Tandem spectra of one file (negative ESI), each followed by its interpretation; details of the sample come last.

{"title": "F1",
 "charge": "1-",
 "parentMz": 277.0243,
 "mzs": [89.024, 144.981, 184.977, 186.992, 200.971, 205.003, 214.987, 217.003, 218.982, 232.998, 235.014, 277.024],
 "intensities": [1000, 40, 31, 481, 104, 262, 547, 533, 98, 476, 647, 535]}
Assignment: Precursor loses C2H4O2 to 217.003. Tentative formulas, best first: C6H15O8P2- (98% of fragment height); C7H9N4O6S- (100% of fragment height). If right, neutral C6H16O8P2, [M-H]-. If C6H15O8P2-: assigned ions: 235.014 C4H13O7P2-, 232.998 C4H11O7P2-, 218.982 C3H9O7P2-, 217.003 C4H11O6P2-, 214.987 C4H9O6P2-, 205.003 C3H11O6P2-, 200.971 C3H7O6P2-, 186.992 C3H9O5P2-, 144.981 CH7O4P2-, 89.024 C3H5O3-. RT 7.8 min. Energy setting: 30.

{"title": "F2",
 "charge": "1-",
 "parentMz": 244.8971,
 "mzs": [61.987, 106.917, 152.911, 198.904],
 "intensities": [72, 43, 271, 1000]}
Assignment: Likely inorganic or metal-containing ion. Confidence 0.80. RT 5.7 min. Energy setting: 30.

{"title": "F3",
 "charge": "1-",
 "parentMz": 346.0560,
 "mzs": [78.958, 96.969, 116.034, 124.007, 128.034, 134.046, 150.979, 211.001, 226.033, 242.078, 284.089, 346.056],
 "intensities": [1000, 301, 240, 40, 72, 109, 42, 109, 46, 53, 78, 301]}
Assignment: Likely inorganic or metal-containing ion. Confidence 0.80. The spectrum may be mixed. RT 10.4 min. Energy setting: 30.

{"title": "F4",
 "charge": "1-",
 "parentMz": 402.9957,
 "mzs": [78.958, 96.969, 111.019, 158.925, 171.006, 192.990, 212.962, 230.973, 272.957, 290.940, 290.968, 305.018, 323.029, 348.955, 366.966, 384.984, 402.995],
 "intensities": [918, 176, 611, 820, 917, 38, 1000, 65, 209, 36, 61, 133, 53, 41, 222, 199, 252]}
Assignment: Ion formula C9H13N2O12P2-; adduct and structure open. Class: Pyrimidine nucleotides. Confidence 1.00. The spectrum may be mixed. RT 11.2 min. Energy setting: 30.
Fragment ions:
- m/z 78.958 O3P-
- m/z 96.969 H2O4P-
- m/z 111.019 C4H3N2O2-
- m/z 171.006 C3H8O6P-
- m/z 272.957 C8H5NO6P2-•
- m/z 402.995 C9H13N2O12P2- (precursor)

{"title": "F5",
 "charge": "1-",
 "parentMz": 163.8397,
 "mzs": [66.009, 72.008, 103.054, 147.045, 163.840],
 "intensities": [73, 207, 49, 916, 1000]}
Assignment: Unknown. The spectrum may be mixed. RT 8.1 min. Energy setting: 30.

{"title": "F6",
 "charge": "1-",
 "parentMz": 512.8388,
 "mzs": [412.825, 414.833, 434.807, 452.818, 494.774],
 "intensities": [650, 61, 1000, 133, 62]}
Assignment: Likely inorganic or metal-containing ion. Confidence 0.80. RT 22.7 min. Energy setting: 30.

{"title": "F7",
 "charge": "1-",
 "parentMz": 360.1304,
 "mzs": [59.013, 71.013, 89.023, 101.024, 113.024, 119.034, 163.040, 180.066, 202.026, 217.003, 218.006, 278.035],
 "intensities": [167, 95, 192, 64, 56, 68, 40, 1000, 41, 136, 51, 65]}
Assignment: Precursor loses C6H12O6 to 180.066. RT 9.4 min. Energy setting: 30.

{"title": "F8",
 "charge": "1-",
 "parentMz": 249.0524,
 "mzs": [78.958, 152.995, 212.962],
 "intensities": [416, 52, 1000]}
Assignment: Likely inorganic or metal-containing ion. Confidence 0.65. The spectrum may be mixed. RT 11.2 min. Energy setting: 30.

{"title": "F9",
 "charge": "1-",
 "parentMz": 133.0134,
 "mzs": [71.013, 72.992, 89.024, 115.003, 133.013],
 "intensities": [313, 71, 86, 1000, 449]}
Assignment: [M-H]- of C4H6O5; probably Malic acid, O=C(O)CC(O)C(=O)O or a near isomer. Confidence 0.82. RT 11.7 min. Energy setting: 30.
Structure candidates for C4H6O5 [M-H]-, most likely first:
- Malic acid, O=C(O)CC(O)C(=O)O: 0.36
- 2,3-dihydroxy-4-oxobutanoic acid, O=CC(O)C(O)C(=O)O: 0.09
- 2,4,4-trihydroxybut-3-enoic acid, O=C(O)C(O)C=C(O)O: 0.08
- 3,4,4-trihydroxybut-2-enoic acid, O=C(O)C=C(O)C(O)O: 0.04
- other: 0.43
Fragment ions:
- m/z 71.013 C3H3O2- (loss of CH2O3)
- m/z 72.992 C2HO3- (loss of C2H4O2)
- m/z 89.024 C3H5O3- (loss of CO2)
- m/z 115.003 C4H3O4- (loss of H2O)
- m/z 133.013 C4H5O5- (precursor)

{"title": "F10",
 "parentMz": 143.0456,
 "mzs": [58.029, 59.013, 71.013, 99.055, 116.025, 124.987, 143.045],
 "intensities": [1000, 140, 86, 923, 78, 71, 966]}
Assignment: Precursor loses CO2 to 99.055. Tentative formulas, best first: C5H7N2O3- (83% of fragment height). If right, neutral C5H8N2O3, [M-H]-. If C5H7N2O3-: assigned ions: 99.055 C4H7N2O-, 71.013 C3H3O2-, 59.013 C2H3O2-, 58.029 C2H4NO-. RT 10.7 min. Energy setting: 30.

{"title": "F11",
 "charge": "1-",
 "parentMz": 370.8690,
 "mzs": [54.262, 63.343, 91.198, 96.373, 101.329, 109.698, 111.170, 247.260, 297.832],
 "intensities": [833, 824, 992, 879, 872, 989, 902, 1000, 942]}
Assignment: Likely inorganic or metal-containing ion. A better scan would help confirm this. Confidence 0.78. RT 23.0 min. Energy setting: 30.

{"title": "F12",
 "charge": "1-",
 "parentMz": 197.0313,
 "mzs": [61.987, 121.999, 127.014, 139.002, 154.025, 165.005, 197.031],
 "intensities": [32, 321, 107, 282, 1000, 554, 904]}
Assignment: C6H5N4O4-; most likely C6H6N4O4 as [M-H]-. No structure assigned. Confidence 0.80. RT 6.7 min. Energy setting: 30.
Fragment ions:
- m/z 121.999 C4N3O2- (loss of C2H5NO2)
- m/z 127.014 C4H3N2O3- (loss of C2H2N2O)
- m/z 139.002 C4HN3O3-•
- m/z 154.025 C5H4N3O3- (loss of HNCO)
- m/z 197.031 C6H5N4O4- (precursor)

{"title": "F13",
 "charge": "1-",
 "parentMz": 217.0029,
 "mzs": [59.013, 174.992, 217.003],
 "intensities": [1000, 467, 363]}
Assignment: Precursor loses C2H2O to 174.992. Tentative formulas, best first: C4H11O6P2- (85% of fragment height); C5H5N4O4S- (90% of fragment height). RT 11.5 min. Energy setting: 30.

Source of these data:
Organism: Mus musculus
Mass spectrometer: Thermo Q Exactive HF-X Orbitrap
Extract: acetonitrile/methanol/water 4/4/2
Treatment: fed (control)
Method: HILIC negative mode
Genotype: wild type
Material: Liver
This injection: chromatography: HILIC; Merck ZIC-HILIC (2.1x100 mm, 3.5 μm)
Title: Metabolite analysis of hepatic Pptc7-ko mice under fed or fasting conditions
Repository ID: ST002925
